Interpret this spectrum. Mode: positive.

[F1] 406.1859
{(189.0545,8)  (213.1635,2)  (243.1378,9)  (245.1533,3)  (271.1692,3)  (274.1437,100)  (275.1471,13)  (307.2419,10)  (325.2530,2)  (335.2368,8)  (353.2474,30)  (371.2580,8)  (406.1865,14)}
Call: Tentative composition C21H28NO7+. Confidence 0.57. CE 25.
Peak formulas, by exact mass: 189.0545 = C11H9O3+; 243.1378 = C16H19O2+; 274.1437 = C16H20NO3+; 406.1865 = C21H28NO7+ precursor

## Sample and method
Species named by the depositors: Homo sapiens
Project: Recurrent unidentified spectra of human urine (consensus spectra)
